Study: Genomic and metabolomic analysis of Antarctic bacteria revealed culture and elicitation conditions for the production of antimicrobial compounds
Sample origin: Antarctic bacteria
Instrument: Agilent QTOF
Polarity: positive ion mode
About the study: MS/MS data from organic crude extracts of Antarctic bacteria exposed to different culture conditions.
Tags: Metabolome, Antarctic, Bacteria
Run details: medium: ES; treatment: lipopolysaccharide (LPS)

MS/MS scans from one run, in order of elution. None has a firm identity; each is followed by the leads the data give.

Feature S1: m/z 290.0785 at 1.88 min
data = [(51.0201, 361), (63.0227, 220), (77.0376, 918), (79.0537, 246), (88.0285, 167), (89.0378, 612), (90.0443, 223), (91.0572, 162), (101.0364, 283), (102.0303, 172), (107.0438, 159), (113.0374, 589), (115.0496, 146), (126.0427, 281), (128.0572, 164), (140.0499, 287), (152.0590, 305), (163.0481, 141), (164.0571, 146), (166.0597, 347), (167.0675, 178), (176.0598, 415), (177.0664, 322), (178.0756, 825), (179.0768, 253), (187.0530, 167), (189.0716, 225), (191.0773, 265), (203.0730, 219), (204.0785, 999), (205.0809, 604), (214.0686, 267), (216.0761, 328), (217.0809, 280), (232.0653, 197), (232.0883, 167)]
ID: [M+H]+ of C18H11NO3, probably 2-(3-Hydroxyquinolin-2-yl)indene-1,3-dione, O=C1c2ccccc2C(=O)C1c1nc2ccccc2cc1O.

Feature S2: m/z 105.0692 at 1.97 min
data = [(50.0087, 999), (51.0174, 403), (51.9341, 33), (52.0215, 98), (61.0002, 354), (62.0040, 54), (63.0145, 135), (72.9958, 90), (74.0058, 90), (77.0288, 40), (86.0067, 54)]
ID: Ion formula C8H9+; adduct and structure open. Some main peaks are unassigned, so the spectrum may be mixed.

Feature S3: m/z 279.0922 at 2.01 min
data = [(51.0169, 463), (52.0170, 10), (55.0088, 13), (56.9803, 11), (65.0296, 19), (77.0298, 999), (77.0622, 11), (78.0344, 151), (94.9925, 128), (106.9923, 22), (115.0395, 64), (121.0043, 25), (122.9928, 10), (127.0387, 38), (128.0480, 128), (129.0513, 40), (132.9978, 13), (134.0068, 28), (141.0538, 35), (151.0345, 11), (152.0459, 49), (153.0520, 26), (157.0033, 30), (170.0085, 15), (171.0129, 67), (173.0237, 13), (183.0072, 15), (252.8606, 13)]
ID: Ion formula probably C18H16OP+. This scan alone may not settle the call. Some main peaks are unassigned, so the spectrum may be mixed.

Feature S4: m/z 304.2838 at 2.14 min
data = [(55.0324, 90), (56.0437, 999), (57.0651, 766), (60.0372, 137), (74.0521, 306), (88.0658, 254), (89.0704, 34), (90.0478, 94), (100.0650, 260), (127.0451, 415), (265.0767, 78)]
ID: Ion formula probably C17H38NO3+. Another ion of the same compound would help confirm this. Some main peaks are unassigned, so the spectrum may be mixed.

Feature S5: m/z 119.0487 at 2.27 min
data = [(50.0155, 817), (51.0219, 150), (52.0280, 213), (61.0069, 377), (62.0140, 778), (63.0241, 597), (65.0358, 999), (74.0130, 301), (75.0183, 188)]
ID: Likely formula C8H6O ([M+H]+, ion C8H7O+). (p = 0.90).
Peaks: m/z 63.0241 C5H3+ | m/z 51.0219 C4H3+

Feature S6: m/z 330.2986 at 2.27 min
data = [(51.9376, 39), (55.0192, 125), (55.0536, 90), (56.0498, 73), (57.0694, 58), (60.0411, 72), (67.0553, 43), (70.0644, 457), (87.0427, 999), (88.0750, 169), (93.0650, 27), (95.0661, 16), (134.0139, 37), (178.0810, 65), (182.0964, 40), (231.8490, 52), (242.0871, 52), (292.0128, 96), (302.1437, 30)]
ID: Likely formula C19H39NO3 ([M+H]+, ion C19H40NO3+). (p = 0.71).
Peaks: m/z 88.0750 C4H10NO+ | m/z 87.0427 C4H7O2+ | m/z 70.0644 C4H8N+ | m/z 67.0553 C5H7+ | m/z 57.0694 C4H9+ | m/z 56.0498 C3H6N+ | m/z 55.0536 C4H7+ | m/z 55.0192 C3H3O+

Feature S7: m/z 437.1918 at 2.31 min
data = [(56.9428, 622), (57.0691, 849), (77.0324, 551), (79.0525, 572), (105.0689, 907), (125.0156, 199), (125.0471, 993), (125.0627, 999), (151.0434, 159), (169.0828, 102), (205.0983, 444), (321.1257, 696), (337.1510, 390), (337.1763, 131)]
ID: Ion formula probably C24H30NaO6+. This scan alone may not settle the call. Some main peaks are unassigned, so the spectrum may be mixed.

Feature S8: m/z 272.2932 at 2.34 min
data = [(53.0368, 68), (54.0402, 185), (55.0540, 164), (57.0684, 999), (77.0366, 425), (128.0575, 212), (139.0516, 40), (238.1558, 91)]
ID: Ion formula probably C17H38NO+. This scan alone may not settle the call. (p = 0.77).
Peaks: m/z 57.0684 C4H9+ | m/z 55.0540 C4H7+ | m/z 53.0368 C4H5+
